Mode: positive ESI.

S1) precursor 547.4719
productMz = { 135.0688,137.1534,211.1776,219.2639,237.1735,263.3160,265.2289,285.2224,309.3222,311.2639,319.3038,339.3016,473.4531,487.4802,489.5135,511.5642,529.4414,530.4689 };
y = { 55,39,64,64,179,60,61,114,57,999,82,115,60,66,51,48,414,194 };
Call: Best ion formula, uncertain: C35H63O4+. Much of the strong signal is not assigned to this ion. Elutes at 40.1 min.

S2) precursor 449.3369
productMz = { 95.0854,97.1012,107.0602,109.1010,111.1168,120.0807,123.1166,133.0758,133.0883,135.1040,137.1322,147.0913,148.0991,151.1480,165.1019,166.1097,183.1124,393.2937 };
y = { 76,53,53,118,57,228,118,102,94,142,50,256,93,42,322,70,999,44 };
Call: Tentative formulas, best first: C26H45N2O4+, score 0.56. If right, neutral C26H44N2O4, [M+H]+. If C26H45N2O4+: assigned ions: 183.1124 C9H15N2O2+, 165.1019 C9H13N2O+, 151.1480 C11H19+, 147.0913 C9H11N2+, 137.1322 C10H17+, 133.0758 C8H9N2+, 123.1166 C9H15+, 120.0807 C8H10N+, 111.1168 C8H15+, 109.1010 C8H13+, 107.0602 C6H7N2+, 97.1012 C7H13+, 95.0854 C7H11+. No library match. Elutes at 41.2 min.

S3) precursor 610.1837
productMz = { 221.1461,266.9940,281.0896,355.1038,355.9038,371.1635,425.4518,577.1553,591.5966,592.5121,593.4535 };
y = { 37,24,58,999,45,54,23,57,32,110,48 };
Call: Reads as siloxane background ion. A better scan would help confirm this. Elutes at 40.1 min.

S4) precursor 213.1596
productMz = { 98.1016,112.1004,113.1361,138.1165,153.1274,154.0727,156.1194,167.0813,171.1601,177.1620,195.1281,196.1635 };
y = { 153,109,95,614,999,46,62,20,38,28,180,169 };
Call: Best ion formula, uncertain: C11H21N2O2+. Elutes at 40.0 min.

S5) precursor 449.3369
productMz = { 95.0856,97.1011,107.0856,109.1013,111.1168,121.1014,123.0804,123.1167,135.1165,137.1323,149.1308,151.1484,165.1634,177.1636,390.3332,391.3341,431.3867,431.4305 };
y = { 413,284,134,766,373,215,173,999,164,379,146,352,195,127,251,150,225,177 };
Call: Small ions: 165.1634 C12H21+, 151.1484 C11H19+, 137.1323 C10H17+, 135.1165 C10H15+, 123.1167 C9H15+, 121.1014 C9H13+, 111.1168 C8H15+, 109.1013 C8H13+, 107.0856 C8H11+, 97.1011 C7H13+, 95.0856 C7H11+. Tentative formulas, best first: C26H45N2O4+, score 0.44. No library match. Elutes at 40.0 min.

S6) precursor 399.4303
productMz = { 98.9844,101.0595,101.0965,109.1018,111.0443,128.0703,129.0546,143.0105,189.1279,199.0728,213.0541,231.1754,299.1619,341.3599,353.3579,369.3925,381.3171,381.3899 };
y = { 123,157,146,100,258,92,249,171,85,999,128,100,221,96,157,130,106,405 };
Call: Small ions: 109.1018 C8H13+, 101.0965 C6H13O+. No formula scored well. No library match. Elutes at 40.6 min.

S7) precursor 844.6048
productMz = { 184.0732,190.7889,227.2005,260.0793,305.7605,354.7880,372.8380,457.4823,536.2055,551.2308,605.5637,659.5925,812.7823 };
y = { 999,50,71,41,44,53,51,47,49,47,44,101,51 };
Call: Ion C46H87NO10P+, likely [M+H]+ of C46H86NO10P; structure open. Elutes at 41.1 min.
Fragment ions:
227.2005 C14H27O2+
184.0732 C5H15NO4P+

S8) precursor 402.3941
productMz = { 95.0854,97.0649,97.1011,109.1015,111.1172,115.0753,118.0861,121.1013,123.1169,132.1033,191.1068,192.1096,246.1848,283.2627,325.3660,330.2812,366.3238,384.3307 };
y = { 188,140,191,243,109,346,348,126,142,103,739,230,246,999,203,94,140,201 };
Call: Best ion formula, uncertain: C24H52NO3+. A better scan would help confirm this. Elutes at 40.1 min.

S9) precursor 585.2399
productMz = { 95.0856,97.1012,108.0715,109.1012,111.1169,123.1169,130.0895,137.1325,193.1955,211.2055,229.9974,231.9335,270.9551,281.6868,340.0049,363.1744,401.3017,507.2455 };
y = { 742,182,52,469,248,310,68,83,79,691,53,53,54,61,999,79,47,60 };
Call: Small ions: 137.1325 C10H17+, 123.1169 C9H15+, 111.1169 C8H15+, 109.1012 C8H13+, 97.1012 C7H13+, 95.0856 C7H11+. No formula scored well. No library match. Elutes at 41.3 min.

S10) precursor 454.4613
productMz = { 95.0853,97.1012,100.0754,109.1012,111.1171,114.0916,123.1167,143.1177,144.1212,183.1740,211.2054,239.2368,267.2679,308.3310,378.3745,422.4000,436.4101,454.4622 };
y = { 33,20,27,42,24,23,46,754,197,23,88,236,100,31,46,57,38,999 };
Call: Ion formula C29H60NO2+; adduct and structure open. A better scan would help confirm this. Elutes at 40.7 min.

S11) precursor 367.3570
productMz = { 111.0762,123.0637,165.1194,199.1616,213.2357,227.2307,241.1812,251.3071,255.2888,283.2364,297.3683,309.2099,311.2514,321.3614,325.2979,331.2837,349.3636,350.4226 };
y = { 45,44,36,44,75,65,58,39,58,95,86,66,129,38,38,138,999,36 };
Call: Best ion formula, uncertain: C24H47O2+. Much of the strong signal is not assigned to this ion. Elutes at 41.1 min.

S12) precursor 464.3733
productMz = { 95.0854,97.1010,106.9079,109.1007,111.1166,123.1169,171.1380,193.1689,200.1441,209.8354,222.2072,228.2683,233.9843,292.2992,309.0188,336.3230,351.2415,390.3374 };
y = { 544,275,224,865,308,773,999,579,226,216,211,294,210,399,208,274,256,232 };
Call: Best ion formula, uncertain: C28H50NO4+. Elutes at 41.2 min.
Fragment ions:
390.3374 C25H44NO2+ (C3H6O2 lost)
351.2415 C20H33NO4+•
292.2992 C20H38N+
228.2683 C15H34N+
200.1441 C14H18N+
171.1380 C10H19O2+
123.1169 C9H15+
111.1166 C8H15+
109.1007 C8H13+
97.1010 C7H13+
95.0854 C7H11+

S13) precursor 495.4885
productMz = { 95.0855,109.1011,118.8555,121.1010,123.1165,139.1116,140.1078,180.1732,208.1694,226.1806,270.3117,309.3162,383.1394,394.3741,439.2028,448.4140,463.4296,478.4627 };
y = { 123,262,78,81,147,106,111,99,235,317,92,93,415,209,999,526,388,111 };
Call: Best ion formula, uncertain: C31H63N2O2+. A better scan would help confirm this. Elutes at 40.3 min.

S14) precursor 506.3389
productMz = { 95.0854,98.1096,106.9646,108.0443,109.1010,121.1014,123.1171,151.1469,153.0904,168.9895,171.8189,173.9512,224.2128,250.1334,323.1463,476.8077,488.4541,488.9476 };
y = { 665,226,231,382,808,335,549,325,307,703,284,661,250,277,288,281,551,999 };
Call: Best ion formula, uncertain: C29H49NO4P+. Another ion of the same compound would help confirm this. Elutes at 39.7 min.

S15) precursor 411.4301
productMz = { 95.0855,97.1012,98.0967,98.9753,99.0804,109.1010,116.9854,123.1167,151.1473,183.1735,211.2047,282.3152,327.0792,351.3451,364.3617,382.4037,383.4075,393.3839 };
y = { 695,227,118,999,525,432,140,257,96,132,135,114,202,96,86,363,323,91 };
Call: Small ions: 151.1473 C11H19+, 123.1167 C9H15+, 109.1010 C8H13+, 98.0967 C6H12N+, 97.1012 C7H13+, 95.0855 C7H11+. No formula scored well. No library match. Elutes at 41.0 min.

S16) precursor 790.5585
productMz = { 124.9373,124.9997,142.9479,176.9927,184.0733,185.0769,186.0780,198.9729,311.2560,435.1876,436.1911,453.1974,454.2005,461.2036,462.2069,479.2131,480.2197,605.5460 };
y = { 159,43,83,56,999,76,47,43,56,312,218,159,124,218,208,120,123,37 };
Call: Ion C42H81NO10P+, likely [M+H]+ of C42H80NO10P; structure open. Elutes at 40.4 min.

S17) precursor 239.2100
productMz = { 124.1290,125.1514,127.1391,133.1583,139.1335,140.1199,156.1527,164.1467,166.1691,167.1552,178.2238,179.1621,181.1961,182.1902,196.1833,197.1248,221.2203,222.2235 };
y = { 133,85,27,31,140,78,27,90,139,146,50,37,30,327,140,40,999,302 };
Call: Ion formula C14H27N2O+; adduct and structure open. A better scan would help confirm this. Much of the strong signal is not assigned to this ion. Elutes at 41.4 min.

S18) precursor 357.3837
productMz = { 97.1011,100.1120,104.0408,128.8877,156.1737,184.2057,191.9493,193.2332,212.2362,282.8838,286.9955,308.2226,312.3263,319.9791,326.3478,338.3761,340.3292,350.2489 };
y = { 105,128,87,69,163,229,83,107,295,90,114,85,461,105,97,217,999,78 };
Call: Mass differences fit C2H7N to 312.3263. Small ions: 156.1737 C10H22N+, 100.1120 C6H14N+, 97.1011 C7H13+. No formula scored well. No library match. Elutes at 40.5 min.

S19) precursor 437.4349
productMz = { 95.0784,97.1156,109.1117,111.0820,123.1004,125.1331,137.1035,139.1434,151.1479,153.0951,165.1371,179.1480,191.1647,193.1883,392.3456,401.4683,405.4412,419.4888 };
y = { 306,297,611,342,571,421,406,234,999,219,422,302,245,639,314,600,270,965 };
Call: Best ion formula, uncertain: C29H57O2+. Much of the strong signal is not assigned to this ion. Elutes at 40.5 min.

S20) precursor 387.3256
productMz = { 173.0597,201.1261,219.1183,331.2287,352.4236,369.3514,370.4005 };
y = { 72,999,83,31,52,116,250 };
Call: Tentative formulas, best first: C26H43O2+, score 0.56. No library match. Elutes at 40.2 min.

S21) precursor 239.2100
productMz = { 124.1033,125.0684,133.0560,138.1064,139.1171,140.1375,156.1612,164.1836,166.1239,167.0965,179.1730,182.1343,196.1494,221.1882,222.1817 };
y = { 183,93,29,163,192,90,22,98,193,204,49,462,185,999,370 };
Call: Ion formula C14H27N2O+; adduct and structure open. A better scan would help confirm this. Much of the strong signal is not assigned to this ion. Elutes at 40.2 min.

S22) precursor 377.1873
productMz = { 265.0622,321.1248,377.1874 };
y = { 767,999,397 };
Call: Best ion formula, uncertain: C21H30O4P+. Class: Organic phosphoric acids and derivatives. Elutes at 39.8 min.
Fragment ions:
377.1874 C21H30O4P+ (precursor)
321.1248 C17H22O4P+ (C4H8 lost)
265.0622 C13H14O4P+
Candidates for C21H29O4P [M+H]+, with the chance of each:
bis(4-tert-butylphenyl) methyl phosphate, COP(=O)(Oc1ccc(C(C)(C)C)cc1)Oc1ccc(C(C)(C)C)cc1: 0.13
bis(2-tert-butylphenyl) methyl phosphate, COP(=O)(Oc1ccccc1C(C)(C)C)Oc1ccccc1C(C)(C)C: 0.04
something else: 0.83

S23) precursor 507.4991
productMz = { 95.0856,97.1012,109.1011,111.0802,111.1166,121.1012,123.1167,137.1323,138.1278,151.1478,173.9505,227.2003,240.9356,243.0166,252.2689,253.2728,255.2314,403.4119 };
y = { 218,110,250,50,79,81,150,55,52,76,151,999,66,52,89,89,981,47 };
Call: Small ions: 151.1478 C11H19+, 138.1278 C9H16N+, 137.1323 C10H17+, 123.1167 C9H15+, 121.1012 C9H13+, 111.1166 C8H15+, 109.1011 C8H13+, 97.1012 C7H13+, 95.0856 C7H11+. Tentative formulas, best first: C31H63N4O+, score 0.15. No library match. Elutes at 40.9 min.

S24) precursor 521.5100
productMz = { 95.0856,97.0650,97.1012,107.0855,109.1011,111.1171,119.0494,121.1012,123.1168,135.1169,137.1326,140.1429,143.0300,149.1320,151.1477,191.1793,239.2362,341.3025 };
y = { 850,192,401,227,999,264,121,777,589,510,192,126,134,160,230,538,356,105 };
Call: Small ions: 151.1477 C11H19+, 149.1320 C11H17+, 140.1429 C9H18N+, 137.1326 C10H17+, 135.1169 C10H15+, 123.1168 C9H15+, 121.1012 C9H13+, 111.1171 C8H15+, 109.1011 C8H13+, 107.0855 C8H11+, 97.1012 C7H13+, 95.0856 C7H11+. No formula scored well. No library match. Elutes at 40.8 min.

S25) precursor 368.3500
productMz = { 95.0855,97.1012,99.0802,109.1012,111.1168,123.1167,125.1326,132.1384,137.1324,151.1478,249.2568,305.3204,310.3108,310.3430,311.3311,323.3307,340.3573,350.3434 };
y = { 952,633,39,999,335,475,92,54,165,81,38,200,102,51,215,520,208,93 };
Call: Best ion formula, uncertain: C23H46NO2+. Elutes at 40.8 min.
Fragment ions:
350.3434 C23H44NO+ (H2O lost)
340.3573 C22H46NO+ (CO lost)
323.3307 C22H43O+ (CH3NO lost)
311.3311 C21H43O+ (C2H3NO lost)
310.3108 C20H40NO+ (C3H6O lost)
305.3204 C22H41+ (CH5NO2 lost)
151.1478 C11H19+
137.1324 C10H17+
132.1384 C7H18NO+
125.1326 C9H17+
123.1167 C9H15+
111.1168 C8H15+
109.1012 C8H13+
97.1012 C7H13+
95.0855 C7H11+

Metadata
Source: Homo sapiens
Mass spectrometer: LTQ Orbitrap Velos
Preparation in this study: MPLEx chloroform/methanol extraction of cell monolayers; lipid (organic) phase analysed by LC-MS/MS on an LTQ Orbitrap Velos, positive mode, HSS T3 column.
Treatment: icMERS-CoV infection
Material: primary human airway epithelial cells
Method: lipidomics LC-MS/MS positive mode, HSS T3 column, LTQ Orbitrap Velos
Time: 0 h
Title: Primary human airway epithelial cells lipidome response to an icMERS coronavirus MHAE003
